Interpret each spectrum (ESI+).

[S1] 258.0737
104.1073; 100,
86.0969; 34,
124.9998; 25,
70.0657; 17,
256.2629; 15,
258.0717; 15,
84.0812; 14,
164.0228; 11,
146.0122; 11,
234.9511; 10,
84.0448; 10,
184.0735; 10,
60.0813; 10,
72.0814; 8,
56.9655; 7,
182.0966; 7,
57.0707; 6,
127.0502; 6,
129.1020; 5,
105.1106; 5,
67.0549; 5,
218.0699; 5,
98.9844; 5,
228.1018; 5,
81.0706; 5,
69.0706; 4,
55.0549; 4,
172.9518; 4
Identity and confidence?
Tentative composition C12H13NNaO4+. Another ion of the same compound would help confirm this. Eluted at 0.9 min.

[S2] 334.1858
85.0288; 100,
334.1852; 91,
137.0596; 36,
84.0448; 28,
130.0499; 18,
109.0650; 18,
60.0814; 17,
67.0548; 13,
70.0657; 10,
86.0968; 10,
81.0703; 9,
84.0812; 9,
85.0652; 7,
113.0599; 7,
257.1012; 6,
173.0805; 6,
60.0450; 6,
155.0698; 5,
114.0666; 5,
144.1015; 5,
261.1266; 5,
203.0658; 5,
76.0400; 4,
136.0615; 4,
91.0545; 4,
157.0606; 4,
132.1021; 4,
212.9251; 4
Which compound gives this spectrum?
Likely the lipid CAR 8:1;O3 (C15H27NO7, [M+H]+). Eluted at 0.9 min.
Peaks:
m/z 334.1852 C15H28NO7+ (precursor)
m/z 257.1012 C12H17O6+
m/z 173.0805 C8H13O4+
m/z 155.0698 C8H11O3+
m/z 144.1015 C7H14NO2+
m/z 137.0596 C8H9O2+
m/z 136.0615 C4H10NO4+
m/z 130.0499 C5H8NO3+
m/z 113.0599 C6H9O2+
m/z 109.0650 C7H9O+
m/z 91.0545 C7H7+
m/z 86.0968 C5H12N+
m/z 85.0652 C5H9O+
m/z 85.0288 C4H5O2+
m/z 84.0812 C5H10N+
m/z 84.0448 C4H6NO+
m/z 81.0703 C6H9+
m/z 76.0400 C2H6NO2+
m/z 70.0657 C4H8N+
m/z 67.0548 C5H7+
m/z 60.0814 C3H10N+
m/z 60.0450 C2H6NO+

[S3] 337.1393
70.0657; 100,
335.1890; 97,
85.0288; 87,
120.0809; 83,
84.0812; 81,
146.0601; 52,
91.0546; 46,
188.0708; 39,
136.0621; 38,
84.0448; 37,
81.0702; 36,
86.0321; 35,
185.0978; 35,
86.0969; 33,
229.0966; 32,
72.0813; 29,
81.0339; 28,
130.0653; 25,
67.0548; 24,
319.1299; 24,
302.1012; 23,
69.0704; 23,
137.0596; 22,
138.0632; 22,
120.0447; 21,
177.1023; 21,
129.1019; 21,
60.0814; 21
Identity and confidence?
Tentative composition C16H21N2O6+. Eluted at 1.0 min.
Peaks:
m/z 319.1299 C16H19N2O5+
m/z 229.0966 C13H13N2O2+
m/z 188.0708 C11H10NO2+
m/z 177.1023 C10H13N2O+
m/z 146.0601 C9H8NO+
m/z 137.0596 C8H9O2+
m/z 130.0653 C9H8N+
m/z 129.1019 C6H13N2O+
m/z 120.0809 C8H10N+
m/z 120.0447 C7H6NO+
m/z 91.0546 C7H7+
m/z 86.0969 C5H12N+
m/z 85.0288 C4H5O2+
m/z 84.0812 C5H10N+
m/z 84.0448 C4H6NO+
m/z 81.0702 C6H9+
m/z 81.0339 C5H5O+
m/z 72.0813 C4H10N+
m/z 70.0657 C4H8N+
m/z 69.0704 C5H9+
m/z 67.0548 C5H7+
m/z 60.0814 C3H10N+

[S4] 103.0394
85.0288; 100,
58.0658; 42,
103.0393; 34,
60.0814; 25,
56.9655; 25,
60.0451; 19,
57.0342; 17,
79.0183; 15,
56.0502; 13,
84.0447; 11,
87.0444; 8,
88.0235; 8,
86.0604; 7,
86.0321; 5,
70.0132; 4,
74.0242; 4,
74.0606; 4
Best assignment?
Ion C4H7O3+, likely [M+H]+ of C4H6O3; structure open. Eluted at 0.9 min.

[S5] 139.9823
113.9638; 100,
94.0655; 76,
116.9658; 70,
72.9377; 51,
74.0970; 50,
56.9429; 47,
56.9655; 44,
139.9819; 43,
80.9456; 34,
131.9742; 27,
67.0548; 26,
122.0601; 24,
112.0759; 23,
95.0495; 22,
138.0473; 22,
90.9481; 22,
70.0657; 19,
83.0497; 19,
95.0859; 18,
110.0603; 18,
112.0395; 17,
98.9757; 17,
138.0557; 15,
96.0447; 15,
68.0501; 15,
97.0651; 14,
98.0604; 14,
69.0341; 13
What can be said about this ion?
Reads as inorganic or metal-containing ion. This scan alone may not settle the call. Eluted at 1.0 min.

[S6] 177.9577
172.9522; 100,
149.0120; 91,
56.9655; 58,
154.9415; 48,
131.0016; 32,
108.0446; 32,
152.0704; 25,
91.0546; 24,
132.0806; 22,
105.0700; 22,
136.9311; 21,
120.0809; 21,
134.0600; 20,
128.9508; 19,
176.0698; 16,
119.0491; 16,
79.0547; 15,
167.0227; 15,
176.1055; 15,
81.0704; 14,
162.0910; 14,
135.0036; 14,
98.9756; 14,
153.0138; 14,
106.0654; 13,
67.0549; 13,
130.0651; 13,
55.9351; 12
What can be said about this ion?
Reads as metal adduct ion. Eluted at 1.0 min.

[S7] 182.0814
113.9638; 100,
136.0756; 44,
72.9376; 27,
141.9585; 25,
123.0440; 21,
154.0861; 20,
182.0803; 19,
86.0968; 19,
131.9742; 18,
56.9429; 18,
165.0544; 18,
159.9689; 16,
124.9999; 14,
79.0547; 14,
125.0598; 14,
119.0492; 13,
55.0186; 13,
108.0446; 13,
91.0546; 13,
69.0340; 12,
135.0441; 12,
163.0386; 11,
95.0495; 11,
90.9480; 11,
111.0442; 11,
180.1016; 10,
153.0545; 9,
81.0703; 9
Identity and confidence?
Tentative composition C9H12NO3+. Eluted at 0.9 min.

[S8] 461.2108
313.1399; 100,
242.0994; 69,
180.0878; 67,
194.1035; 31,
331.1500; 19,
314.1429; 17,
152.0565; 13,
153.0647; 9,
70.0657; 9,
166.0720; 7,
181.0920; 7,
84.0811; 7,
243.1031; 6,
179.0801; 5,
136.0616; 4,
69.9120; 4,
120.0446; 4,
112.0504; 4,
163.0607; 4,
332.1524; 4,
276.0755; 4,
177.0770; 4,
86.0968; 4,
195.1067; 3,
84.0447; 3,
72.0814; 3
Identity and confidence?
Tentative composition C18H34N2NaO10+. Another ion of the same compound would help confirm this. Eluted at 1.0 min.
Peaks:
m/z 331.1500 C14H23N2O7+
m/z 242.0994 C9H17NNaO5+
m/z 194.1035 C7H16NO5+
m/z 180.0878 C6H14NO5+
m/z 179.0801 C7H12N2NaO2+
m/z 166.0720 C5H12NO5+
m/z 153.0647 C5H10N2NaO2+
m/z 152.0565 C4H10NO5+
m/z 136.0616 C4H10NO4+
m/z 120.0446 C7H6NO+
m/z 84.0811 C5H10N+
m/z 70.0657 C4H8N+

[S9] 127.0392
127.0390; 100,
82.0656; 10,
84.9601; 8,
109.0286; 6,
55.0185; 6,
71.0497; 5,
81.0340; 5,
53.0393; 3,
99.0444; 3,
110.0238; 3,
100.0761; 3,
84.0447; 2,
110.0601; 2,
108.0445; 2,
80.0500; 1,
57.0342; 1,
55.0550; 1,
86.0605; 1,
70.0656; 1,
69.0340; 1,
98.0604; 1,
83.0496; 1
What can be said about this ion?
Losses from the precursor: H2O to 109.0286, CO to 99.0444, CH2O2 to 81.0340, C2H2O3 to 53.0393. Low-mass fragments fit 109.0286 C6H5O2+, 99.0444 C5H7O2+, 83.0496 C5H7O+, 81.0340 C5H5O+, 71.0497 C4H7O+, 69.0340 C4H5O+, 57.0342 C3H5O+, 55.0550 C4H7+, 55.0185 C3H3O+, 53.0393 C4H5+. Eluted at 0.9 min.

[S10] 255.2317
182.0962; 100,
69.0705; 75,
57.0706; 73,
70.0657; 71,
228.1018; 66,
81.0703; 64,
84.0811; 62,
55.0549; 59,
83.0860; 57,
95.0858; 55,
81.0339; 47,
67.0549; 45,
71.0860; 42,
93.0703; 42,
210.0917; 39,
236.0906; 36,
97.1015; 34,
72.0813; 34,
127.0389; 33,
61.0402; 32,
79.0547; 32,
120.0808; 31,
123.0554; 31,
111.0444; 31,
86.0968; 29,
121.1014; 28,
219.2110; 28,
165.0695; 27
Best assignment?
Losses from the precursor: 2 H2O to 219.2110. Low-mass fragments fit 97.1015 C7H13+, 95.0858 C7H11+, 83.0860 C6H11+, 81.0703 C6H9+, 71.0860 C5H11+, 69.0705 C5H9+, 67.0549 C5H7+, 57.0706 C4H9+, 55.0549 C4H7+. Eluted at 1.0 min.

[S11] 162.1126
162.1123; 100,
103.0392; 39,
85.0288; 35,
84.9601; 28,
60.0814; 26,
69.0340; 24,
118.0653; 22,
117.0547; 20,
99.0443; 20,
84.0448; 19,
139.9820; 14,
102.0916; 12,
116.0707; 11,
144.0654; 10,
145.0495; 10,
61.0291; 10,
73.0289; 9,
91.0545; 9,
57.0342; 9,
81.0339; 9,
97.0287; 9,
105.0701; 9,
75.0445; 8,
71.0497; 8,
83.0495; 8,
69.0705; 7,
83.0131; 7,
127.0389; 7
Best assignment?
Losses from the precursor: C2H7N to 117.0547, C2H6O to 116.0707, C3H9N to 103.0392, C2H4O2 to 102.0916. Low-mass fragments fit 117.0547 C5H9O3+, 116.0707 C5H10NO2+, 103.0392 C4H7O3+, 102.0916 C5H12NO+, 75.0445 C3H7O2+, 73.0289 C3H5O2+, 71.0497 C4H7O+, 69.0705 C5H9+, 61.0291 C2H5O2+, 60.0814 C3H10N+, 57.0342 C3H5O+. Eluted at 1.0 min.

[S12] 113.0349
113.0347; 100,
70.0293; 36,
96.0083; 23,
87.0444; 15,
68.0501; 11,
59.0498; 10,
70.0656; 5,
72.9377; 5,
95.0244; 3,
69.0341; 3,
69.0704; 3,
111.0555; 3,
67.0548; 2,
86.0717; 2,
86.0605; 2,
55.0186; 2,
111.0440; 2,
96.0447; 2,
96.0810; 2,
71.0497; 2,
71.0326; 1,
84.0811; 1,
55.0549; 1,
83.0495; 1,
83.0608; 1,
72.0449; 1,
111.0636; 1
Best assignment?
[M+H]+ of C4H4N2O2; best candidate, uncertain: Uracil, O=c1cc[nH]c(=O)[nH]1. Likely class: Diazines. Eluted at 0.9 min.
Peaks:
m/z 113.0347 C4H5N2O2+ (precursor)
m/z 96.0083 C4H2NO2+
m/z 95.0244 C4H3N2O+
m/z 70.0293 C3H4NO+
m/z 55.0186 C3H3O+
Possible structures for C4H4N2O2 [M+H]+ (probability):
Uracil, O=c1cc[nH]c(=O)[nH]1, p=0.57
something else, p=0.43

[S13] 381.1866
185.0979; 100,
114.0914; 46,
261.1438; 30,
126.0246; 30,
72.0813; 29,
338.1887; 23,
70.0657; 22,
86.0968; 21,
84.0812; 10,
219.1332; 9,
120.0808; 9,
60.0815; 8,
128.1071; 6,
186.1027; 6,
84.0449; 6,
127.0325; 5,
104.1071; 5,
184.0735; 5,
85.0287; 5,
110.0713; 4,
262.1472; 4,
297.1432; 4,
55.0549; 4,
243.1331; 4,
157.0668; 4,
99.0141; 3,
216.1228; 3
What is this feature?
Low-mass fragments fit 120.0808 C8H10N+, 86.0968 C5H12N+, 84.0812 C5H10N+, 84.0449 C4H6NO+, 72.0813 C4H10N+, 70.0657 C4H8N+, 60.0815 C3H10N+. Often a marker: 70.0657 (proline immonium); isomers are possible. Eluted at 1.0 min.

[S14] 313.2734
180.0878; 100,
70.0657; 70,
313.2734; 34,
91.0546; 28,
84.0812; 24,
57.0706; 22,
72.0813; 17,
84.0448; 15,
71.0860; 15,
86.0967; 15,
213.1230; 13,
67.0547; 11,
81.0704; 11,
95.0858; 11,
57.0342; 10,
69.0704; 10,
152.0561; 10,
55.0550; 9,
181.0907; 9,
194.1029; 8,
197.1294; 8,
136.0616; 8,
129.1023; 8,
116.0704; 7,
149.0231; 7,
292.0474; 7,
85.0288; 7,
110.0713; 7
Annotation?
Low-mass fragments fit 110.0713 C5H8N3+, 95.0858 C7H11+, 91.0546 C7H7+, 86.0967 C5H12N+, 85.0288 C4H5O2+, 84.0812 C5H10N+, 84.0448 C4H6NO+, 81.0704 C6H9+, 72.0813 C4H10N+, 71.0860 C5H11+, 70.0657 C4H8N+, 69.0704 C5H9+, 67.0547 C5H7+, 57.0706 C4H9+, 57.0342 C3H5O+, 55.0550 C4H7+. Often a marker: 91.0546 (benzyl or tropylium), 84.0812 (lysine or pipecolate immonium), 70.0657 (proline immonium); isomers are possible. Eluted at 0.9 min.

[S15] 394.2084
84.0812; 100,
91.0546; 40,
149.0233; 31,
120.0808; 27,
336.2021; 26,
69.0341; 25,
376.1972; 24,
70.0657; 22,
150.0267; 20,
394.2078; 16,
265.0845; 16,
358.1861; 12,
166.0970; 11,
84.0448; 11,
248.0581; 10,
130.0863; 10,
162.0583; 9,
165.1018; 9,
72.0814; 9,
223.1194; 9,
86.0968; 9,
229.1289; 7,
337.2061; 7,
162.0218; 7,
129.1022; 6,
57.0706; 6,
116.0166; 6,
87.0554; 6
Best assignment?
Low-mass fragments fit 166.0970 C8H12N3O+, 120.0808 C8H10N+, 91.0546 C7H7+, 87.0554 C3H7N2O+, 86.0968 C5H12N+, 84.0812 C5H10N+, 84.0448 C4H6NO+, 72.0814 C4H10N+, 70.0657 C4H8N+, 69.0341 C4H5O+, 57.0706 C4H9+. Often a marker: 120.0808 (phenylalanine immonium), 91.0546 (benzyl or tropylium), 84.0812 (lysine or pipecolate immonium); isomers are possible. Formula candidates: C18H28N5O5+ 0.45. Eluted at 1.0 min.

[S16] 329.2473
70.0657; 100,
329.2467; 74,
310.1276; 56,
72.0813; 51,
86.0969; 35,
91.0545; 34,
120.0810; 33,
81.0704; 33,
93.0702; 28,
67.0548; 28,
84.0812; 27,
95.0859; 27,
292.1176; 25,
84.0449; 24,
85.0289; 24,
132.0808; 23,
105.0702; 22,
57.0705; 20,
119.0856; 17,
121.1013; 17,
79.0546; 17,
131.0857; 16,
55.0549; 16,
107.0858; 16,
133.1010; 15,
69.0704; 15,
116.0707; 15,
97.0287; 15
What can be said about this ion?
Low-mass fragments fit 133.1010 C10H13+, 131.0857 C10H11+, 121.1013 C9H13+, 120.0810 C8H10N+, 119.0856 C9H11+, 116.0707 C5H10NO2+, 107.0858 C8H11+, 105.0702 C8H9+, 97.0287 C5H5O2+, 95.0859 C7H11+, 93.0702 C7H9+, 91.0545 C7H7+, 86.0969 C5H12N+, 85.0289 C4H5O2+, 84.0812 C5H10N+, 84.0449 C4H6NO+, 81.0704 C6H9+, 79.0546 C6H7+, 72.0813 C4H10N+, 70.0657 C4H8N+, 69.0704 C5H9+, 67.0548 C5H7+, 57.0705 C4H9+, 55.0549 C4H7+. Often a marker: 120.0810 (phenylalanine immonium), 91.0545 (benzyl or tropylium), 86.0969 (leucine or isoleucine immonium); isomers are possible. Eluted at 0.9 min.

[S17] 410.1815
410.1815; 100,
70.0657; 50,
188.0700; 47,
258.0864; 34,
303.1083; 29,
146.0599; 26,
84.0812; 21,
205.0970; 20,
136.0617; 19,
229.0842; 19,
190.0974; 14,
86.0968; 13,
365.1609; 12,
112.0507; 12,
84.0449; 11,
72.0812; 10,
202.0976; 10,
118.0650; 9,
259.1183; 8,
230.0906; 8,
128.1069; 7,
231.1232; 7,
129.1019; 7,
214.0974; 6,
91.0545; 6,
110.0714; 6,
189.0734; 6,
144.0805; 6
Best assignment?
Losses from the precursor: CH3NO to 365.1609. Low-mass fragments fit 144.0805 C10H10N+, 118.0650 C8H8N+, 112.0507 C4H6N3O+, 110.0714 C5H8N3+, 91.0545 C7H7+, 86.0968 C5H12N+, 84.0812 C5H10N+, 84.0449 C4H6NO+, 72.0812 C4H10N+, 70.0657 C4H8N+. Often a marker: 86.0968 (leucine or isoleucine immonium), 84.0812 (lysine or pipecolate immonium), 84.0449 (glutamate or glutamine fragment); isomers are possible. Eluted at 0.9 min.

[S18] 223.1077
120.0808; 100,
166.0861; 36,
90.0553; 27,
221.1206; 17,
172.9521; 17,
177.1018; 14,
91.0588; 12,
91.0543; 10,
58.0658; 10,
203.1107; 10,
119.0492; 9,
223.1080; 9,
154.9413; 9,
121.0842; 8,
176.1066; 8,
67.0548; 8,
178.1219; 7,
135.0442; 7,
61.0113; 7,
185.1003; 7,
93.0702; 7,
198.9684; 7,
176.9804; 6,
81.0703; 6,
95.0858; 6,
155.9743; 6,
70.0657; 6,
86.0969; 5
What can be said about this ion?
[M+H]+ of C11H14N2O3; a weak lead is Glycyl-phenylalanine, NCC(=O)NC(Cc1ccccc1)C(=O)O or something close to it. Likely class: Carboxylic acids and derivatives. Eluted at 1.0 min.
Peaks:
m/z 223.1080 C11H15N2O3+ (precursor)
m/z 177.1018 C10H13N2O+
m/z 166.0861 C9H12NO2+
m/z 135.0442 C8H7O2+
m/z 120.0808 C8H10N+
m/z 119.0492 C8H7O+
m/z 95.0858 C7H11+
m/z 93.0702 C7H9+
m/z 91.0543 C7H7+
m/z 90.0553 C3H8NO2+
m/z 86.0969 C5H12N+
m/z 81.0703 C6H9+
m/z 70.0657 C4H8N+
m/z 67.0548 C5H7+
m/z 58.0658 C3H8N+
Possible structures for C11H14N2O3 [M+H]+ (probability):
Glycyl-phenylalanine, NCC(=O)NC(Cc1ccccc1)C(=O)O, p=0.58
something else, p=0.42

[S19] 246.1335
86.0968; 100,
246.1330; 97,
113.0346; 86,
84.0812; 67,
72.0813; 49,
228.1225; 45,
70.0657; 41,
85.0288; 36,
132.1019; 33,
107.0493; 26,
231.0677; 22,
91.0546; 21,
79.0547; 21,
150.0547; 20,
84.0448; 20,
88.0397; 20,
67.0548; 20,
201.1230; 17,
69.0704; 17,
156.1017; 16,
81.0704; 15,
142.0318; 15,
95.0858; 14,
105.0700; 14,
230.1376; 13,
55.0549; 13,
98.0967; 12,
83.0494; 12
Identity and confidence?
Tentative composition C11H20NO5+. Another ion of the same compound would help confirm this. Eluted at 0.9 min.
Peaks:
m/z 246.1330 C11H20NO5+ (precursor)
m/z 228.1225 C11H18NO4+
m/z 156.1017 C8H14NO2+
m/z 150.0547 C8H8NO2+
m/z 132.1019 C6H14NO2+
m/z 107.0493 C7H7O+
m/z 105.0700 C8H9+
m/z 98.0967 C6H12N+
m/z 95.0858 C7H11+
m/z 91.0546 C7H7+
m/z 88.0397 C3H6NO2+
m/z 86.0968 C5H12N+
m/z 85.0288 C4H5O2+
m/z 84.0812 C5H10N+
m/z 84.0448 C4H6NO+
m/z 83.0494 C5H7O+
m/z 81.0704 C6H9+
m/z 79.0547 C6H7+
m/z 72.0813 C4H10N+
m/z 70.0657 C4H8N+
m/z 69.0704 C5H9+
m/z 67.0548 C5H7+
m/z 55.0549 C4H7+

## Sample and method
Species: Mus musculus
Instrument: Q Exactive Plus
Sample metadata: time: 17 days after infection; strain: C3H/HeJ; health: acute Chagas disease; treatment: infected, benznidazole; material: liver; method: C8 column, positive mode, Q Exactive Plus
Study: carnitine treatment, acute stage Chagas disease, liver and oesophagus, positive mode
